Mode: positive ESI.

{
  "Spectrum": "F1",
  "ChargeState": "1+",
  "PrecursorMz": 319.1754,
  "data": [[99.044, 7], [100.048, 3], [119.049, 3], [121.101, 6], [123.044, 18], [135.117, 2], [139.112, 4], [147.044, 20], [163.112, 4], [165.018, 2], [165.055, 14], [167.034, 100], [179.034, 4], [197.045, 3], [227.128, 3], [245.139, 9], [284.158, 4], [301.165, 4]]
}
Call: Tentative composition C15H27O7+. This ion alone may not settle the call. RT 178 s.
Peak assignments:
99.044 C5H7O2+
121.101 C9H13+
123.044 C7H7O2+
147.044 C9H7O2+
165.055 C9H9O3+
167.034 C8H7O4+
245.139 C12H21O5+
301.165 C15H25O6+

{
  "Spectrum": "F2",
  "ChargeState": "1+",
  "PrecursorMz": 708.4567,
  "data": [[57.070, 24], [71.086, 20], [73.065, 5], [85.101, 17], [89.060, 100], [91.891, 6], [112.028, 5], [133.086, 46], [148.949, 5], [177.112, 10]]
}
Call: Tentatively CCCCCCCCCCCCCCOCCOCCOCCOCCOCCOCCOCCOCCOCCOS(=O)(=O)O or a related isomer (C32H66O13S, [M+NH4]+). RT 360 s.
Ranked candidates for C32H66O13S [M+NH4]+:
CCCCCCCCCCCCCCOCCOCCOCCOCCOCCOCCOCCOCCOCCOS(=O)(=O)O: 0.53
other: 0.47
Peak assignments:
57.070 C4H9+
71.086 C5H11+
73.065 C4H9O+
85.101 C6H13+
89.060 C4H9O2+
133.086 C6H13O3+
177.112 C8H17O4+

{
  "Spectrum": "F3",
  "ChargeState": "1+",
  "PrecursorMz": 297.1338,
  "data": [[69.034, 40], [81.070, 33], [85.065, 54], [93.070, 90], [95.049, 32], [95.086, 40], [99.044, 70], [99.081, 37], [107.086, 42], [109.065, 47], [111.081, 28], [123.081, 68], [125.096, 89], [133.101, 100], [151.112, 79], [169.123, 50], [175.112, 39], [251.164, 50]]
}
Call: Tentative composition C15H21O6+. RT 216 s.
Peak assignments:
69.034 C4H5O+
81.070 C6H9+
85.065 C5H9O+
93.070 C7H9+
95.049 C6H7O+
95.086 C7H11+
99.044 C5H7O2+
99.081 C6H11O+
107.086 C8H11+
109.065 C7H9O+
111.081 C7H11O+
125.096 C8H13O+
133.101 C10H13+
151.112 C10H15O+
169.123 C10H17O2+
175.112 C12H15O+

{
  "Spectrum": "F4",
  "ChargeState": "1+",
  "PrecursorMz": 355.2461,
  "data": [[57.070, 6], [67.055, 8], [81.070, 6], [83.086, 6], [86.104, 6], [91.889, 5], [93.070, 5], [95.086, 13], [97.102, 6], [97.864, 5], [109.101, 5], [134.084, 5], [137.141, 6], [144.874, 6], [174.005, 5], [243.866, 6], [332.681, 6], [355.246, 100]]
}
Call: Tentatively 2-[2-(2-hydroxyethoxy)ethoxy]ethyl dodecanoate, CCCCCCCCCCCC(=O)OCCOCCOCCO or a related isomer (C18H36O5, [M+Na]+). This ion alone may not settle the call. RT 340 s.
Peak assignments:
57.070 C4H9+
67.055 C5H7+
81.070 C6H9+
83.086 C6H11+
93.070 C7H9+
95.086 C7H11+
97.102 C7H13+
109.101 C8H13+
355.246 precursor

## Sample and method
Source: Homo sapiens
MS platform: Q Exactive
Material: skin swab
Data set: Pharm vs Control Skin study
